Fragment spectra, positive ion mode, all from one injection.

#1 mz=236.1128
#1 57.0700(4)
#2 80.0162(3)
#3 84.0444(12) = C4H6NO+
#4 96.0445(6) = C5H6NO+
#5 97.0286(5) = C5H5O2+
#6 98.0600(7) = C5H8NO+
#7 105.0660(4)
#8 109.0449(3)
#9 126.0549(31) = C6H8NO2+
#10 138.0549(100) = C7H8NO2+
#11 144.0654(23) = C6H10NO3+
#12 144.9597(3)
#13 168.0654(21) = C8H10NO3+
#14 171.0137(4)
#15 179.1069(3)
#16 186.0759(17) = C8H12NO4+
#17 199.9657(3)
#18 202.0777(10)
#19 204.0867(15) = C8H14NO5+
#20 224.9851(3)
Which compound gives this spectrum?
Likely Methyl 2-acetamido-2-deoxy-glucopyranoside, COC1OC(CO)C(O)C(O)C1NC(C)=O or a close isomer (C9H17NO6, [M+H]+). Eluted at 187 s. Collision energy 25.

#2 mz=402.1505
#1 68.0295(7)
#2 84.0444(15) = C4H6NO+
#3 97.0285(10) = C5H5O2+
#4 126.0546(8) = C6H8NO2+
#5 129.0182(10) = C5H5O4+
#6 129.0546(15) = C6H9O3+
#7 129.0657(7) = C5H9N2O2+
#8 130.0499(18) = C5H8NO3+
#9 135.8752(7)
#10 147.0650(11) = C6H11O4+
#11 149.0448(12) = C5H9O5+
#12 167.0555(81) = C5H11O6+
#13 169.0345(50) = C4H9O7+
#14 192.0656(49) = C10H10NO3+
#15 202.0777(15)
#16 208.0605(7) = C10H10NO4+
#17 213.0875(9) = C9H13N2O4+
#18 219.0765(24) = C11H11N2O3+
#19 220.0605(26) = C11H10NO4+
#20 223.0718(17) = C10H11N2O4+
#21 240.0982(14) = C10H14N3O4+
#22 241.0820(33) = C10H13N2O5+
#23 258.1085(100) = C10H16N3O5+
#24 319.0933(11) = C15H15N2O6+
#25 336.1194(34) = C15H18N3O6+
#26 339.7798(7)
#27 348.1198(18) = C16H18N3O6+
#28 366.1297(45) = C16H20N3O7+
#29 367.1340(7)
#30 402.1494(9) = precursor
Identity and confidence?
Best ion formula, uncertain: C16H24N3O9+. Eluted at 185 s. Collision energy 25.

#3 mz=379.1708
#1 67.0125(6)
#2 71.0215(6)
#3 84.8859(5)
#4 113.1282(6)
#5 114.0550(8) = C5H8NO2+
#6 116.0705(59) = C5H10NO2+
#7 199.1075(8) = C9H15N2O3+
#8 200.0922(9) = C9H14NO4+
#9 202.0777(18)
#10 206.0583(5)
#11 209.0480(63)
#12 217.1182(50) = C9H17N2O4+
#13 241.1188(20) = C11H17N2O4+
#14 259.1288(7) = C11H19N2O5+
#15 293.1419(36)
#16 295.1290(100) = C14H19N2O5+
#17 325.1399(15) = C15H21N2O6+
#18 343.1504(25) = C15H23N2O7+
#19 361.1614(27) = C15H25N2O8+
#20 379.1711(40) = precursor
Annotation?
Best ion formula, uncertain: C15H27N2O9+. Eluted at 184 s. Collision energy 25.

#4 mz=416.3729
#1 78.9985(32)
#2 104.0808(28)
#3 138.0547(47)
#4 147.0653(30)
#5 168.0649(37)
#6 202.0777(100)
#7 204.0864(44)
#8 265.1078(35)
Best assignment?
Best ion formula, uncertain: C24H50NO4+. Eluted at 187 s. Collision energy 25.

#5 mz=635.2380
#1 85.0284(42) = C4H5O2+
#2 91.0390(18) = C3H7O3+
#3 97.0283(12) = C5H5O2+
#4 103.0386(7) = C4H7O3+
#5 111.0441(20) = C6H7O2+
#6 127.0388(41) = C6H7O3+
#7 129.0545(11) = C6H9O3+
#8 145.0494(83) = C6H9O4+
#9 147.0649(8) = C6H11O4+
#10 161.0209(6)
#11 163.0601(100) = C6H11O5+
#12 166.0727(7)
#13 181.1763(7)
#14 199.0434(6)
#15 202.0777(19)
#16 204.8321(6)
#17 229.8741(6)
#18 255.0864(12) = C12H15O6+
#19 273.0968(15) = C12H17O7+
#20 291.1078(11) = C12H19O8+
#21 293.1233(11) = C12H21O8+
#22 309.1183(38) = C12H21O9+
#23 313.1964(6)
#24 320.7135(7)
#25 325.1134(58) = C12H21O10+
#26 343.1236(11) = C12H23O11+
Identity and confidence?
Ion C24H43O19+, likely [M+H]+ of C24H42O19; structure open. Eluted at 183 s. Collision energy 25.

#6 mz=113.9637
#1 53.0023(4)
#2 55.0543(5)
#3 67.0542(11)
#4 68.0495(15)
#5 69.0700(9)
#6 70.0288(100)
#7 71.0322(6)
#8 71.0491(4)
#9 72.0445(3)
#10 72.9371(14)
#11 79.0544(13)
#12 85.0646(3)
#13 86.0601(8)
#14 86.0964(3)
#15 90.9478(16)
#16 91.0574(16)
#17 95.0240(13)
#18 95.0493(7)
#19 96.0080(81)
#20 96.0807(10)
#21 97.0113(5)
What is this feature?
Likely iron adduct ion: FeC2H4NO+. A better scan would help confirm this. The spectrum may be mixed. Eluted at 184 s. Collision energy 25.

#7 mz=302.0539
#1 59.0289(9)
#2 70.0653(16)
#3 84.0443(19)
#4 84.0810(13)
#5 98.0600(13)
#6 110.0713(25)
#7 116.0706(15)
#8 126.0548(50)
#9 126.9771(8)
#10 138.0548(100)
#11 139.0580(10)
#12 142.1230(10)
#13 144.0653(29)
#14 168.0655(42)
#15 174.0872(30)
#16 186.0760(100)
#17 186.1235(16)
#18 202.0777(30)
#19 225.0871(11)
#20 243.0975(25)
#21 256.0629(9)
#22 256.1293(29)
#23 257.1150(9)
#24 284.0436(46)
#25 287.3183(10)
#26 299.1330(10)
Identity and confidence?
Ion C8H16NO9S+, likely [M+H]+ of C8H15NO9S; structure open. Eluted at 184 s. Collision energy 25.

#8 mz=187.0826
#1 55.9344(3)
#2 70.0653(2)
#3 81.0700(2)
#4 82.0652(19) = C5H8N+
#5 83.0687(3)
#6 84.0809(3)
#7 91.9555(3)
#8 95.0854(2)
#9 96.0446(2)
#10 98.0602(3)
#11 99.0552(13) = C4H7N2O+
#12 113.0000(2)
#13 113.9636(3)
#14 114.9719(2)
#15 115.0501(83) = C4H7N2O2+
#16 116.0705(5) = C5H10NO2+
#17 118.9672(8)
#18 119.9751(12)
#19 120.8640(2)
#20 126.0551(5)
#21 128.0706(100)
#22 129.0739(11)
#23 138.0548(13)
#24 140.1069(5)
#25 142.0862(2)
#26 143.8948(2)
#27 144.0653(9)
#28 144.0765(24) = C5H10N3O2+
#29 155.0576(2)
#30 161.1860(2)
#31 163.9401(3)
#32 168.0659(3)
#33 170.0559(10) = C6H8N3O3+
Which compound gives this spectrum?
Best ion formula, uncertain: C6H11N4O3+. The spectrum may be mixed. Eluted at 186 s. Collision energy 25.

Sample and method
Organism or sample type: Homo sapiens
Instrument: Thermo Fisher Scientific Orbitrap Fusion
Study design: The study asks whether maternal vitamin D status relates to neuroactive metabolites in breast milk and in the stool of breastfed infants. Three mother-infant dyads with sufficient and three with deficient maternal serum vitamin D were compared by untargeted LC-MS/MS of milk and stool.
This injection: clinical group: maternal vitamin D deficient (25-D <20 ng/mL); extract: methanol; material: infant stool; sample source: Infant Stool MS Ionization; chromatography: Reversed phase; Phenomenex Luna C18 (100 mm x 1 mm, 3-micron, 100 angstrom Pore)
Dataset: Maternal Vitamin D Status Influences Neuroactive Metabolites in Breast Milk and Shapes the Infant Gut Metabolome
